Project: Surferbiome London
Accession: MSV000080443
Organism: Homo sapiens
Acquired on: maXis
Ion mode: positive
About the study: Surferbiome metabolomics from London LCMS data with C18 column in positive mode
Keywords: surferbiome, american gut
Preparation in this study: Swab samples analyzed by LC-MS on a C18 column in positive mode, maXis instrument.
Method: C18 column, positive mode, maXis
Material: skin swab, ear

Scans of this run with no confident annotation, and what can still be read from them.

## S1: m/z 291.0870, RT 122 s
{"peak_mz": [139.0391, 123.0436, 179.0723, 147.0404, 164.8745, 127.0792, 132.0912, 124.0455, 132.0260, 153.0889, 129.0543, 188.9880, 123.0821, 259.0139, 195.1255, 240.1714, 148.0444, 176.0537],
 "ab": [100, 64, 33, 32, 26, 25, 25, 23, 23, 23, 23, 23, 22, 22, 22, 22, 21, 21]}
[M+H]+ of C15H14O6; a weak lead is epicatechin, Oc1cc(O)c2c(c1)OC(c1ccc(O)c(O)c1)C(O)C2 or something close to it. Much of the strong signal is not assigned to this ion.

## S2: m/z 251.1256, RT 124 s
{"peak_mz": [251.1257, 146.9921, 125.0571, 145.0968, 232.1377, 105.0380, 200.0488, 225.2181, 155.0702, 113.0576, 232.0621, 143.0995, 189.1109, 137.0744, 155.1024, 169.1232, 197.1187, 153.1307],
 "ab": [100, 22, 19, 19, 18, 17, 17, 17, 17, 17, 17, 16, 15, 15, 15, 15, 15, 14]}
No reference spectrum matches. Formula: undetermined. By mass alone: 155.0702 C8H11O3+.

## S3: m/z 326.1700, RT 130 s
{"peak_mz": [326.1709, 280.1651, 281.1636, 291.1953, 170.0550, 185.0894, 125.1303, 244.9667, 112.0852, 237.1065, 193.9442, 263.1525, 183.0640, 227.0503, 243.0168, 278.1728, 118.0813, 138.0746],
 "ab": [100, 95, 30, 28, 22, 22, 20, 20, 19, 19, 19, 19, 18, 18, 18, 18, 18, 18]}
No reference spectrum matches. Formula: undetermined. By mass alone: 170.0550 C6H8N3O3+.

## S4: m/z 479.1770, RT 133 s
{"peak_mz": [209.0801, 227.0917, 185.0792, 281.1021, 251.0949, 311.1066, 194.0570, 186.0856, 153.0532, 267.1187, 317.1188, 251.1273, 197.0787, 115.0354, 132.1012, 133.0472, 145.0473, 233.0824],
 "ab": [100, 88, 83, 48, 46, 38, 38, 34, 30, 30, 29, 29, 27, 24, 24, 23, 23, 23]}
[M+H]+ of C20H30O13; a weak lead is Kelampayoside A, COc1cc(OC2OC(COC3OCC(O)(CO)C3O)C(O)C(O)C2O)cc(OC)c1OC or something close to it.

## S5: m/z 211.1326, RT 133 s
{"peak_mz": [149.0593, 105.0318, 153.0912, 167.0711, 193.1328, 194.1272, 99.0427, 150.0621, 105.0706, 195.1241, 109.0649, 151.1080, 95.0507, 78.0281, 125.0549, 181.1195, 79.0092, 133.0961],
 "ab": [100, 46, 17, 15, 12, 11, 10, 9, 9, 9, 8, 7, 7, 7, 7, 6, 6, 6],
 "annotation": ["C9H9O2+ (loss of C3H10O)", "", "C9H13O2+ (loss of C3H6O)", "", "", "", "C5H7O2+", "", "", "", "C7H9O+", "", "", "", "", "", "", ""]}
Ion formula probably C12H19O3+. Confidence 0.88.

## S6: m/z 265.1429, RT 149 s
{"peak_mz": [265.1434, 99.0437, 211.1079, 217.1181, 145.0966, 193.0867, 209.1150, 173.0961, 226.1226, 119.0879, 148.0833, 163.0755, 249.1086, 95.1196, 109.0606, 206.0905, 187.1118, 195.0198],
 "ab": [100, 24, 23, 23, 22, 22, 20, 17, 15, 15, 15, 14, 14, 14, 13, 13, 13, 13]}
Ion formula probably C15H21O4+. Much of the strong signal is not assigned to this ion.

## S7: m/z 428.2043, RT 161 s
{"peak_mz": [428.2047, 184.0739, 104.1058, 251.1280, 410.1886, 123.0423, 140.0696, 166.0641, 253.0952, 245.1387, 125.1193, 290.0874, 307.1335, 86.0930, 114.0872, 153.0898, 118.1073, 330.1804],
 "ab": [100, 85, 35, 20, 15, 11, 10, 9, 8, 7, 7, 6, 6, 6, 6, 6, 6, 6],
 "annotation": ["C17H35NO9P+ precursor", "C12H10NO+", "C5H14NO+", "C14H19O4+", "", "", "C7H10NO2+", "C12H8N+", "", "C12H21O5+", "", "", "", "", "", "C9H13O2+", "", "C16H29NO4P+ (loss of CH6O5)"]}
A weak lead: LPC 9:1;O2, C17H34NO9P, [M+H]+. Confidence 0.64.

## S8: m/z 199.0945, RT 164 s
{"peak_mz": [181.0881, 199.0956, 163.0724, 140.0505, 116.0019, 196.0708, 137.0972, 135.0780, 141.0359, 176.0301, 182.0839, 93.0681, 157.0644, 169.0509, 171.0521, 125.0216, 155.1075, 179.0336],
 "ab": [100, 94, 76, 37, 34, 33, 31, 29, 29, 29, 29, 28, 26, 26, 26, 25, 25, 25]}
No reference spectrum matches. Formula: undetermined. Mass differences fit 2 H2O to 163.0724, CH2O2 + H2O to 135.0780.

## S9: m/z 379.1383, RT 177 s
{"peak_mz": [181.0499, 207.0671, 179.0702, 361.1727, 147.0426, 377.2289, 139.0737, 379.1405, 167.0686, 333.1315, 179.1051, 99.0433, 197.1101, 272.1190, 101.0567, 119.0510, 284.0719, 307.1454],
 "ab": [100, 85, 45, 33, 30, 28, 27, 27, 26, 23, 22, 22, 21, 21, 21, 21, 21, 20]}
Tentatively Hypothemycin, COc1cc(O)c2c(c1)C1OC1CC(O)C(O)C(=O)C=CCC(C)OC2=O (C19H22O8, [M+H]+).

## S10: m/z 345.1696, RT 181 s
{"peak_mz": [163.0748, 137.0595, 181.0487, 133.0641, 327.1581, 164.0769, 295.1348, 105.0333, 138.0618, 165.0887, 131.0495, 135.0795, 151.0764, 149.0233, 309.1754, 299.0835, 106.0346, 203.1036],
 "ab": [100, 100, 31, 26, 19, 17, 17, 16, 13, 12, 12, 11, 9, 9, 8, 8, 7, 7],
 "annotation": ["C10H11O2+", "C8H9O2+", "C9H9O4+", "C9H9O+", "C20H23O4+ (loss of H2O)", "", "", "C7H5O+", "", "", "C9H7O+", "C9H11O+", "", "C8H5O3+", "", "", "", ""]}
Tentatively Secoisolariciresinol, COc1cc(CC(CO)C(CO)Cc2ccc(O)c(OC)c2)ccc1O (C20H26O6, [M+H-H2O]+). Class: Dibenzylbutane lignans. Confidence 0.57.
Ranked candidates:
  Secoisolariciresinol, COc1cc(CC(CO)C(CO)Cc2ccc(O)c(OC)c2)ccc1O as [M+H-H2O]+: 0.57
  3,4-Divanillyltetrahydrofuran, COc1cc(CC2COCC2Cc2ccc(O)c(OC)c2)ccc1O as [M+H]+: 0.20
  not listed: 0.23

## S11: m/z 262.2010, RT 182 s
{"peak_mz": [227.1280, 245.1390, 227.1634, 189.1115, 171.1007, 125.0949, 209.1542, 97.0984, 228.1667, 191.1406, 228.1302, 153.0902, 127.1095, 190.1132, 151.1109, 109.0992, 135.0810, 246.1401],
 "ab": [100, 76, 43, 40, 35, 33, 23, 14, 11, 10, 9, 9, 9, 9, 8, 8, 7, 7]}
Ion formula probably C13H28NO4+. A better scan would help confirm this. Much of the strong signal is not assigned to this ion.

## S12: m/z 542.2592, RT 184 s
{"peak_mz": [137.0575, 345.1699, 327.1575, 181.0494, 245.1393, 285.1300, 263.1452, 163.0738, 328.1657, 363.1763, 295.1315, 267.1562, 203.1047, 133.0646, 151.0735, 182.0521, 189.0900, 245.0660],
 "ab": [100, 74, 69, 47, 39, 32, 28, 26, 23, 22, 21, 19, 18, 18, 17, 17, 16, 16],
 "annotation": ["", "C20H25O5+", "", "C9H9O4+", "C15H19NO2+•", "", "", "C10H11O2+", "C20H24O4+•", "", "C19H19O3+", "", "C13H15O2+", "C9H9O+", "", "", "C12H13O2+", "C10H13O7+"]}
Ion formula C26H40NO11+; adduct and structure open. Confidence 0.92.

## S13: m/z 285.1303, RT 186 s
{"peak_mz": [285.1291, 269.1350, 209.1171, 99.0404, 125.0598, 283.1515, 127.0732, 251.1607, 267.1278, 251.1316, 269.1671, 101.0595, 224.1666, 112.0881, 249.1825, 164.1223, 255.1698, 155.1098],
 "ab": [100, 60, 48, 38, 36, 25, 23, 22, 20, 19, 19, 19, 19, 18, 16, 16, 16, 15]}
Ion formula probably C12H22NaO6+. This ion alone may not settle the call.

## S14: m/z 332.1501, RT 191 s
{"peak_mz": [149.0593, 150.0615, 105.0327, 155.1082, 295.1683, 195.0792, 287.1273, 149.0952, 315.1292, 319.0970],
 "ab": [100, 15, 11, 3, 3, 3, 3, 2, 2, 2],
 "annotation": ["C9H9O2+", "", "C7H5O+", "", "", "", "", "", "", ""]}
[M+NH4]+ of C18H18O5; probably Diethylene glycol dibenzoate, O=C(OCCOCCOC(=O)c1ccccc1)c1ccccc1 or a near isomer. Class: Benzene and substituted derivatives. Confidence 0.85.
Ranked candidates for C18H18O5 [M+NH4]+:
  Diethylene glycol dibenzoate, O=C(OCCOCCOC(=O)c1ccccc1)c1ccccc1: 0.47
  not listed: 0.53

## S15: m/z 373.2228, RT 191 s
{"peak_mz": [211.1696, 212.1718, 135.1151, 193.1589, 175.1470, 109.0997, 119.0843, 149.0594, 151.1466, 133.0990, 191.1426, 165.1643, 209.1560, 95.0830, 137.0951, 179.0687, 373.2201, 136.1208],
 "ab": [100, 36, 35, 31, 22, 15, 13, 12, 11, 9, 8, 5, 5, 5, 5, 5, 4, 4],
 "annotation": ["C13H23O2+", "", "", "C13H21O+", "C13H19+", "C8H13+", "C9H11+", "C9H9O2+", "C11H19+", "", "C13H19O+", "", "", "", "C9H13O+", "C10H11O3+", "C19H33O7+ precursor", ""]}
[M+H]+ of C19H32O7; a weak lead is CC1=C(CCC(C)OC2OC(CO)C(O)C(O)C2O)C(C)(C)CC(=O)C1 or something close to it. Class: Fatty Acyls. Confidence 0.54.
Ranked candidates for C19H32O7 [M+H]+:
  CC1=C(CCC(C)OC2OC(CO)C(O)C(O)C2O)C(C)(C)CC(=O)C1: 0.54
  not listed: 0.46
